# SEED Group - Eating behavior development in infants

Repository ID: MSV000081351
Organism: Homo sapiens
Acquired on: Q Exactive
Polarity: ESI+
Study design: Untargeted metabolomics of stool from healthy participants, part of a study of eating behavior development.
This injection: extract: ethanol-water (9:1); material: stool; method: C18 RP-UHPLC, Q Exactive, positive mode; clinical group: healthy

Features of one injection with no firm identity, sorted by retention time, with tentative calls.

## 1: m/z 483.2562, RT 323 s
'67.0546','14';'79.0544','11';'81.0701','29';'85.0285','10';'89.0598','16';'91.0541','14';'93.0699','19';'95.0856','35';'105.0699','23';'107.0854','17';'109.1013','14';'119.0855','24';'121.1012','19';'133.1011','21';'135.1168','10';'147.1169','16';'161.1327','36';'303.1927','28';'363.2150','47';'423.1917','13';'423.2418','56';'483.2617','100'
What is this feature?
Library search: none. No confident formula. Precursor loses C6H12O6 to 303.1927. Small ions: 161.1327 C12H17+, 147.1169 C11H15+, 135.1168 C10H15+, 121.1012 C9H13+, 119.0855 C9H11+, 109.1013 C8H13+, 107.0854 C8H11+, 105.0699 C8H9+, 95.0856 C7H11+, 93.0699 C7H9+, 91.0541 C7H7+, 89.0598 C4H9O2+, 85.0285 C4H5O2+, 81.0701 C6H9+, 79.0544 C6H7+, 67.0546 C5H7+. Commonly read as 91.0541 (benzyl or tropylium), 89.0598 (polyethylene glycol unit), though other structures fit.

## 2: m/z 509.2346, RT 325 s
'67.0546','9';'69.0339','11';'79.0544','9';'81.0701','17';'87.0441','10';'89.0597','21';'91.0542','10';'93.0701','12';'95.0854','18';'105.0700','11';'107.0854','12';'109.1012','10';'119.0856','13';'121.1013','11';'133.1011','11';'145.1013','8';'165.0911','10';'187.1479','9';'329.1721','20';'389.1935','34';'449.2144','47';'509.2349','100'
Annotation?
Likely formula C24H38O10 ([M+Na]+, ion C24H38NaO10+).
Peak formulas, by exact mass: m/z 67.0546 C5H7+ | m/z 69.0339 C4H5O+ | m/z 79.0544 C6H7+ | m/z 81.0701 C6H9+ | m/z 87.0441 C4H7O2+ | m/z 89.0597 C4H9O2+ | m/z 91.0542 C7H7+ | m/z 93.0701 C7H9+ | m/z 95.0854 C7H11+ | m/z 105.0700 C8H9+ | m/z 107.0854 C8H11+ | m/z 109.1012 C8H13+ | m/z 119.0856 C9H11+ | m/z 121.1013 C9H13+ | m/z 145.1013 C11H13+ | m/z 165.0911 C10H13O2+ | m/z 187.1479 C14H19+ | m/z 329.1721 C18H26NaO4+ | m/z 389.1935 C20H30NaO6+ | m/z 449.2144 C22H34NaO8+ | m/z 509.2349 C24H38NaO10+ precursor

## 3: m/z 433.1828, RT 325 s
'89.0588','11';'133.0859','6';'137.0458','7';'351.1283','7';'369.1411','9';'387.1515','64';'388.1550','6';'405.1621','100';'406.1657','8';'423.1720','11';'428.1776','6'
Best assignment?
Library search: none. No confident formula. Small ions: 137.0458 C5H5N4O+.

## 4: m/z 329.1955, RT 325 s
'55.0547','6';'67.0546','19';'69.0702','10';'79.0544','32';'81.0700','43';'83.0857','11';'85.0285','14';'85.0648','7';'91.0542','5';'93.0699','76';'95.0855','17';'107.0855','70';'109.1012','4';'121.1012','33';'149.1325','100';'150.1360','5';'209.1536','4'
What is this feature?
Likely formula C17H28O6 ([M+H]+, ion C17H29O6+). Likely class: Carboxylic acids and derivatives.
Peak formulas, by exact mass: m/z 55.0547 C4H7+ | m/z 67.0546 C5H7+ | m/z 69.0702 C5H9+ | m/z 79.0544 C6H7+ | m/z 81.0700 C6H9+ | m/z 83.0857 C6H11+ | m/z 85.0285 C4H5O2+ | m/z 85.0648 C5H9O+ | m/z 91.0542 C7H7+ | m/z 93.0699 C7H9+ | m/z 95.0855 C7H11+ | m/z 107.0855 C8H11+ | m/z 109.1012 C8H13+ | m/z 121.1012 C9H13+ | m/z 149.1325 C11H17+ | m/z 209.1536 C13H21O2+

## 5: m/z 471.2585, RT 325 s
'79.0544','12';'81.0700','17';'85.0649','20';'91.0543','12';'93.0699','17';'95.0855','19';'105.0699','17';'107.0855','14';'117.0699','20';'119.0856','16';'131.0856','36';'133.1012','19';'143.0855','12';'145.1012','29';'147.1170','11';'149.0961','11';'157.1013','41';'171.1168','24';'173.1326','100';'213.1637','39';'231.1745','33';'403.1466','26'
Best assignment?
Tentative composition C24H39O9+.
Peak formulas, by exact mass: m/z 79.0544 C6H7+ | m/z 81.0700 C6H9+ | m/z 85.0649 C5H9O+ | m/z 91.0543 C7H7+ | m/z 93.0699 C7H9+ | m/z 95.0855 C7H11+ | m/z 105.0699 C8H9+ | m/z 107.0855 C8H11+ | m/z 117.0699 C9H9+ | m/z 119.0856 C9H11+ | m/z 131.0856 C10H11+ | m/z 143.0855 C11H11+ | m/z 145.1012 C11H13+ | m/z 147.1170 C11H15+ | m/z 149.0961 C10H13O+ | m/z 157.1013 C12H13+ | m/z 171.1168 C13H15+ | m/z 173.1326 C13H17+ | m/z 213.1637 C16H21+ | m/z 231.1745 C16H23O+

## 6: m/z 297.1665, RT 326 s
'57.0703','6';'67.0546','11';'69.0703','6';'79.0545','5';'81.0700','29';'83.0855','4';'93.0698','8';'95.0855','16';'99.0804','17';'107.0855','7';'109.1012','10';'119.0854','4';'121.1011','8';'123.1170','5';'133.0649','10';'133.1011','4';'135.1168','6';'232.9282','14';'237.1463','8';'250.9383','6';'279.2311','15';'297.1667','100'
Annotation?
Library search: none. No confident formula. Precursor loses C2H4O2 to 237.1463. Small ions: 135.1168 C10H15+, 123.1170 C9H15+, 121.1011 C9H13+, 119.0854 C9H11+, 109.1012 C8H13+, 107.0855 C8H11+, 99.0804 C6H11O+, 95.0855 C7H11+, 93.0698 C7H9+, 83.0855 C6H11+, 81.0700 C6H9+, 79.0545 C6H7+, 69.0703 C5H9+, 67.0546 C5H7+, 57.0703 C4H9+.

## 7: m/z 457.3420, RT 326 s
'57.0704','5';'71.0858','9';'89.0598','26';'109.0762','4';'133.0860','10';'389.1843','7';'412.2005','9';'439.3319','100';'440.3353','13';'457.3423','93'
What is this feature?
Likely formula C28H44N2O3 ([M+H]+, ion C28H45N2O3+).
Peak formulas, by exact mass: m/z 57.0704 C4H9+ | m/z 71.0858 C5H11+ | m/z 109.0762 C6H9N2+ | m/z 439.3319 C28H43N2O2+ | m/z 457.3423 C28H45N2O3+ precursor

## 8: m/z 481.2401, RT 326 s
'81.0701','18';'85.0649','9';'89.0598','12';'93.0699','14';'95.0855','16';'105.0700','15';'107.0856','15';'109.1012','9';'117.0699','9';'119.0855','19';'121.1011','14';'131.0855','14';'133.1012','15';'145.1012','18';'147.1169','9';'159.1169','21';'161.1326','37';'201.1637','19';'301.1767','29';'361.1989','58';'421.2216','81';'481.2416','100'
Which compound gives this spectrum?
Tentative composition C23H38NaO9+.
Peak formulas, by exact mass: m/z 81.0701 C6H9+ | m/z 85.0649 C5H9O+ | m/z 89.0598 C4H9O2+ | m/z 93.0699 C7H9+ | m/z 95.0855 C7H11+ | m/z 105.0700 C8H9+ | m/z 107.0856 C8H11+ | m/z 109.1012 C8H13+ | m/z 117.0699 C9H9+ | m/z 119.0855 C9H11+ | m/z 121.1011 C9H13+ | m/z 131.0855 C10H11+ | m/z 145.1012 C11H13+ | m/z 147.1169 C11H15+ | m/z 159.1169 C12H15+ | m/z 161.1326 C12H17+ | m/z 201.1637 C15H21+ | m/z 301.1767 C17H26NaO3+ | m/z 361.1989 C19H30NaO5+ | m/z 481.2416 C23H38NaO9+ precursor

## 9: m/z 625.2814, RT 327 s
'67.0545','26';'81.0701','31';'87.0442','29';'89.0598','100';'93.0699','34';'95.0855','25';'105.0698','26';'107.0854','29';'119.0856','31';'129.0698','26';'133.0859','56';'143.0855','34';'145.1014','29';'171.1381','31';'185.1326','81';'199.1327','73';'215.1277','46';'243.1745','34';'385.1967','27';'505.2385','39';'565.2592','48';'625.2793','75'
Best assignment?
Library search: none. Ranked ion formulas (unconfirmed): C26H45N2O15+ (100% of fragment height). Precursor loses C2H4O2 to 565.2592. Small ions: 171.1381 C10H19O2+, 145.1014 C11H13+, 143.0855 C11H11+, 129.0698 C10H9+, 119.0856 C9H11+, 107.0854 C8H11+, 105.0698 C8H9+, 95.0855 C7H11+, 93.0699 C7H9+, 89.0598 C4H9O2+, 87.0442 C4H7O2+, 81.0701 C6H9+, 67.0545 C5H7+. Commonly read as 89.0598 (polyethylene glycol unit), though other structures fit.

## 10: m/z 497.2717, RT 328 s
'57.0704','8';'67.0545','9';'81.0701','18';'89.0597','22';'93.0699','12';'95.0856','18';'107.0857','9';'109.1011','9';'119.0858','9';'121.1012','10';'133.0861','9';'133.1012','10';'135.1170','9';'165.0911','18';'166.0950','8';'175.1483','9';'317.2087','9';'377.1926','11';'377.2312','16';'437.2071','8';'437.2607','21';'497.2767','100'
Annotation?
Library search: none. No confident formula. Precursor loses C6H12O6 to 317.2087. Small ions: 135.1170 C10H15+, 121.1012 C9H13+, 119.0858 C9H11+, 109.1011 C8H13+, 107.0857 C8H11+, 95.0856 C7H11+, 93.0699 C7H9+, 89.0597 C4H9O2+, 81.0701 C6H9+, 67.0545 C5H7+, 57.0704 C4H9+. Commonly read as 89.0597 (polyethylene glycol unit), though other structures fit.

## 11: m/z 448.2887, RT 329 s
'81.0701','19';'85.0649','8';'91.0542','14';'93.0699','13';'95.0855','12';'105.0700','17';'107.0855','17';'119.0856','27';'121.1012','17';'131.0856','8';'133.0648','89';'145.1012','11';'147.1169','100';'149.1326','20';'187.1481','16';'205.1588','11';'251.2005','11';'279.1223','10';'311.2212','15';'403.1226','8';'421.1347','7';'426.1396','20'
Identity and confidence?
Tentative composition C22H42NO8+. A better scan would help confirm this.
Peak formulas, by exact mass: m/z 81.0701 C6H9+ | m/z 85.0649 C5H9O+ | m/z 91.0542 C7H7+ | m/z 93.0699 C7H9+ | m/z 95.0855 C7H11+ | m/z 105.0700 C8H9+ | m/z 107.0855 C8H11+ | m/z 119.0856 C9H11+ | m/z 121.1012 C9H13+ | m/z 131.0856 C10H11+ | m/z 133.0648 C9H9O+ | m/z 145.1012 C11H13+ | m/z 147.1169 C11H15+ | m/z 149.1326 C11H17+ | m/z 187.1481 C14H19+ | m/z 205.1588 C14H21O+ | m/z 251.2005 C16H27O2+ | m/z 311.2212 C18H31O4+

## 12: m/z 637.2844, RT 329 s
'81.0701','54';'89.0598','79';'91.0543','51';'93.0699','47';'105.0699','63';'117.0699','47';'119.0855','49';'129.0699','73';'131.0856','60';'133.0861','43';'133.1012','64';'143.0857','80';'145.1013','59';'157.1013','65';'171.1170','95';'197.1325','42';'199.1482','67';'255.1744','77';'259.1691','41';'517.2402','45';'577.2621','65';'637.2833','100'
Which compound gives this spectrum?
Tentative composition C30H46NaO13+.
Peak formulas, by exact mass: m/z 81.0701 C6H9+ | m/z 89.0598 C4H9O2+ | m/z 91.0543 C7H7+ | m/z 93.0699 C7H9+ | m/z 105.0699 C8H9+ | m/z 117.0699 C9H9+ | m/z 119.0855 C9H11+ | m/z 129.0699 C10H9+ | m/z 131.0856 C10H11+ | m/z 143.0857 C11H11+ | m/z 145.1013 C11H13+ | m/z 157.1013 C12H13+ | m/z 171.1170 C13H15+ | m/z 197.1325 C15H17+ | m/z 199.1482 C15H19+ | m/z 255.1744 C18H23O+ | m/z 259.1691 C17H23O2+ | m/z 517.2402 C26H38NaO9+ | m/z 577.2621 C28H42NaO11+ | m/z 637.2833 C30H46NaO13+ precursor

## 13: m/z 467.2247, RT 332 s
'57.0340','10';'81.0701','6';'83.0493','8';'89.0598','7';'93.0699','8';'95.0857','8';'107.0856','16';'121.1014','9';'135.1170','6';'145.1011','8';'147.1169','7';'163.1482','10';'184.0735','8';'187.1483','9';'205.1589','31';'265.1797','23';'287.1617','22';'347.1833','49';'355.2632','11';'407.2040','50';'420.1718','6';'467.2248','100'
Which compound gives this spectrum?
Likely formula C22H36O9 ([M+Na]+, ion C22H36NaO9+).
Peak formulas, by exact mass: m/z 57.0340 C3H5O+ | m/z 81.0701 C6H9+ | m/z 83.0493 C5H7O+ | m/z 89.0598 C4H9O2+ | m/z 93.0699 C7H9+ | m/z 95.0857 C7H11+ | m/z 107.0856 C8H11+ | m/z 121.1014 C9H13+ | m/z 135.1170 C10H15+ | m/z 145.1011 C11H13+ | m/z 147.1169 C11H15+ | m/z 163.1482 C12H19+ | m/z 184.0735 C9H12O4+• | m/z 187.1483 C14H19+ | m/z 205.1589 C14H21O+ | m/z 265.1797 C16H25O3+ | m/z 287.1617 C16H24NaO3+ | m/z 347.1833 C18H28NaO5+ | m/z 407.2040 C20H32NaO7+ | m/z 467.2248 C22H36NaO9+ precursor

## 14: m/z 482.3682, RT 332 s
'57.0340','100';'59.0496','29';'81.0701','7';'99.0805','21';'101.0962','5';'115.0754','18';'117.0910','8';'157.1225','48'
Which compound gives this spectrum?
Likely formula C24H48O8 ([M+NH4]+, ion C24H52NO8+).
Ranked candidates for C24H48O8 [M+NH4]+: C=CCOCC(C)OCC(C)OCC(C)OCC(C)OCC(C)OCC(C)OCC(C)O (in silico) 10% | 1,5,9,13,17,21,25,29-octaoxacyclodotriacontane, C1COCCCOCCCOCCCOCCCOCCCOCCCOCCCOC1 8% | none of these 82%
Peak formulas, by exact mass: m/z 57.0340 C3H5O+ | m/z 59.0496 C3H7O+ | m/z 81.0701 C6H9+ | m/z 99.0805 C6H11O+ | m/z 101.0962 C6H13O+ | m/z 115.0754 C6H11O2+ | m/z 117.0910 C6H13O2+ | m/z 157.1225 C9H17O2+

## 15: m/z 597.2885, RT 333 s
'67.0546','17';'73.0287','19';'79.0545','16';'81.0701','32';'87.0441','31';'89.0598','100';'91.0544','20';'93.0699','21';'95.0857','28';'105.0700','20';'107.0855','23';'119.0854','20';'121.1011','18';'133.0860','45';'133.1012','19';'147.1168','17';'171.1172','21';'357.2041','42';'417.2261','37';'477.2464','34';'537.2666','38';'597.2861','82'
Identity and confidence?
Likely formula C28H46O12 ([M+Na]+, ion C28H46NaO12+). A better scan would help confirm this.
Peak formulas, by exact mass: m/z 67.0546 C5H7+ | m/z 73.0287 C3H5O2+ | m/z 79.0545 C6H7+ | m/z 81.0701 C6H9+ | m/z 87.0441 C4H7O2+ | m/z 89.0598 C4H9O2+ | m/z 91.0544 C7H7+ | m/z 93.0699 C7H9+ | m/z 95.0857 C7H11+ | m/z 105.0700 C8H9+ | m/z 107.0855 C8H11+ | m/z 119.0854 C9H11+ | m/z 121.1011 C9H13+ | m/z 147.1168 C11H15+ | m/z 171.1172 C13H15+ | m/z 357.2041 C20H30NaO4+ | m/z 417.2261 C22H34NaO6+ | m/z 537.2666 C26H42NaO10+ | m/z 597.2861 C28H46NaO12+ precursor

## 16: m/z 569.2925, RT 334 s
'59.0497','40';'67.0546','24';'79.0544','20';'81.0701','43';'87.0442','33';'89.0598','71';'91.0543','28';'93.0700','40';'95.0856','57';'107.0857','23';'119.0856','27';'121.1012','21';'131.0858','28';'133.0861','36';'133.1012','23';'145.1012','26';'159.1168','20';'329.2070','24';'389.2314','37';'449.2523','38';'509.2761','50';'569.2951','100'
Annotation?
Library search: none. No confident formula. Precursor loses C6H12O6 to 389.2314. Small ions: 159.1168 C12H15+, 145.1012 C11H13+, 131.0858 C10H11+, 121.1012 C9H13+, 119.0856 C9H11+, 107.0857 C8H11+, 95.0856 C7H11+, 93.0700 C7H9+, 91.0543 C7H7+, 89.0598 C4H9O2+, 87.0442 C4H7O2+, 81.0701 C6H9+, 79.0544 C6H7+, 67.0546 C5H7+, 59.0497 C3H7O+. Commonly read as 91.0543 (benzyl or tropylium), 89.0598 (polyethylene glycol unit), though other structures fit.

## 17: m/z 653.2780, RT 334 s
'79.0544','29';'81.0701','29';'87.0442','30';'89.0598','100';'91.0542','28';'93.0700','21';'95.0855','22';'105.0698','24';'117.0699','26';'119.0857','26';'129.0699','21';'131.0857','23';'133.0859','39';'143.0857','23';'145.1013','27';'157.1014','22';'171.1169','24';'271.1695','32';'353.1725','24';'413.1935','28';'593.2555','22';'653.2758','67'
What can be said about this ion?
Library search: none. Ranked ion formulas (unconfirmed): C25H50O17P+ (100% of fragment height); C30H46NaO14+ (100% of fragment height). Precursor loses C2H4O2 to 593.2555. Small ions: 171.1169 C13H15+, 157.1014 C12H13+, 145.1013 C11H13+, 143.0857 C11H11+, 131.0857 C10H11+, 129.0699 C10H9+, 119.0857 C9H11+, 117.0699 C9H9+, 105.0698 C8H9+, 95.0855 C7H11+, 93.0700 C7H9+, 91.0542 C7H7+, 89.0598 C4H9O2+, 87.0442 C4H7O2+, 81.0701 C6H9+, 79.0544 C6H7+. Commonly read as 91.0542 (benzyl or tropylium), 89.0598 (polyethylene glycol unit), though other structures fit.

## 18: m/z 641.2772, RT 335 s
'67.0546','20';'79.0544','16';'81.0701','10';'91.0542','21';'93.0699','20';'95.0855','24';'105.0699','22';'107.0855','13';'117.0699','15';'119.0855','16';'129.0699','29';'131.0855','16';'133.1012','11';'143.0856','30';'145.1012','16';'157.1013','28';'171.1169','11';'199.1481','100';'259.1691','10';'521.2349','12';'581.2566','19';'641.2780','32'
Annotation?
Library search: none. Ranked ion formulas (unconfirmed): C26H45N2O16+ (100% of fragment height); C31H45O14+ (96% of fragment height); C24H50O17P+ (100% of fragment height). Precursor loses C2H4O2 to 581.2566. Small ions: 171.1169 C13H15+, 157.1013 C12H13+, 145.1012 C11H13+, 143.0856 C11H11+, 131.0855 C10H11+, 129.0699 C10H9+, 119.0855 C9H11+, 117.0699 C9H9+, 107.0855 C8H11+, 105.0699 C8H9+, 95.0855 C7H11+, 93.0699 C7H9+, 91.0542 C7H7+, 81.0701 C6H9+, 79.0544 C6H7+, 67.0546 C5H7+. Commonly read as 91.0542 (benzyl or tropylium), though other structures fit.

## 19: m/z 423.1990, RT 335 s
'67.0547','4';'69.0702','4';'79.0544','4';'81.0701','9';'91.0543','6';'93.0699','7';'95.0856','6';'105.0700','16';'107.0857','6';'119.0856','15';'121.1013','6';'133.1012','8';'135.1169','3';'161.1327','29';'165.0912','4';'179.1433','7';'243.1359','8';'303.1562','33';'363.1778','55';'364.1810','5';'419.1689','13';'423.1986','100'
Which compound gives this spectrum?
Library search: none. Ranked ion formulas (unconfirmed): C20H32NaO8+ (91% of fragment height). Precursor loses C2H4O2 to 363.1778, C6H12O6 to 243.1359. Small ions: 161.1327 C12H17+, 135.1169 C10H15+, 121.1013 C9H13+, 119.0856 C9H11+, 107.0857 C8H11+, 105.0700 C8H9+, 95.0856 C7H11+, 93.0699 C7H9+, 91.0543 C7H7+, 81.0701 C6H9+, 79.0544 C6H7+, 69.0702 C5H9+, 67.0547 C5H7+.

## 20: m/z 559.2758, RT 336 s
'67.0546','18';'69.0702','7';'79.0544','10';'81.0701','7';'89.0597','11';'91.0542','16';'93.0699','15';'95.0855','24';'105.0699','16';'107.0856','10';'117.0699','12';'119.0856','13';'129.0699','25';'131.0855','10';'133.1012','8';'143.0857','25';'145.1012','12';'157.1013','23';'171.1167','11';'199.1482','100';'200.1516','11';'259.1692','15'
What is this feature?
Tentative composition C27H43O12+.
Peak formulas, by exact mass: m/z 67.0546 C5H7+ | m/z 69.0702 C5H9+ | m/z 79.0544 C6H7+ | m/z 81.0701 C6H9+ | m/z 89.0597 C4H9O2+ | m/z 91.0542 C7H7+ | m/z 93.0699 C7H9+ | m/z 95.0855 C7H11+ | m/z 105.0699 C8H9+ | m/z 107.0856 C8H11+ | m/z 117.0699 C9H9+ | m/z 119.0856 C9H11+ | m/z 129.0699 C10H9+ | m/z 131.0855 C10H11+ | m/z 143.0857 C11H11+ | m/z 145.1012 C11H13+ | m/z 157.1013 C12H13+ | m/z 171.1167 C13H15+ | m/z 199.1482 C15H19+ | m/z 259.1692 C17H23O2+

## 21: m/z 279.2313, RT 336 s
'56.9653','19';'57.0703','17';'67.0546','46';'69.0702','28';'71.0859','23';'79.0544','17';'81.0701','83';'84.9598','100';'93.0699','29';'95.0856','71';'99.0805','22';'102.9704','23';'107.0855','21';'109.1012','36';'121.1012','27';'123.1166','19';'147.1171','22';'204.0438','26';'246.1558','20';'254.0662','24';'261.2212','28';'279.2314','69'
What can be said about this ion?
Ion formula C18H31O2+; adduct and structure open. Likely class: Fatty Acyls.
Peak formulas, by exact mass: m/z 57.0703 C4H9+ | m/z 67.0546 C5H7+ | m/z 69.0702 C5H9+ | m/z 71.0859 C5H11+ | m/z 79.0544 C6H7+ | m/z 81.0701 C6H9+ | m/z 93.0699 C7H9+ | m/z 95.0856 C7H11+ | m/z 99.0805 C6H11O+ | m/z 107.0855 C8H11+ | m/z 109.1012 C8H13+ | m/z 121.1012 C9H13+ | m/z 123.1166 C9H15+ | m/z 147.1171 C11H15+ | m/z 261.2212 C18H29O+ | m/z 279.2314 C18H31O2+ precursor

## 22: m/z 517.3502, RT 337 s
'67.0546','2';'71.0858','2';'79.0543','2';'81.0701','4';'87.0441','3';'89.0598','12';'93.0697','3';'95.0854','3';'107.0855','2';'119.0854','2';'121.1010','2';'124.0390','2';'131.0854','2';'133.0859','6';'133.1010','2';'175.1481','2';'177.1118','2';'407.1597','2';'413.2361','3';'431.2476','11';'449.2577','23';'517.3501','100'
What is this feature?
Likely formula C29H50O6 ([M+Na]+, ion C29H50NaO6+). Likely class: Steroids and steroid derivatives. This ion alone may not settle the call.
Peak formulas, by exact mass: m/z 67.0546 C5H7+ | m/z 71.0858 C5H11+ | m/z 79.0543 C6H7+ | m/z 81.0701 C6H9+ | m/z 87.0441 C4H7O2+ | m/z 93.0697 C7H9+ | m/z 95.0854 C7H11+ | m/z 107.0855 C8H11+ | m/z 119.0854 C9H11+ | m/z 121.1010 C9H13+ | m/z 131.0854 C10H11+ | m/z 175.1481 C13H19+ | m/z 517.3501 C29H50NaO6+ precursor
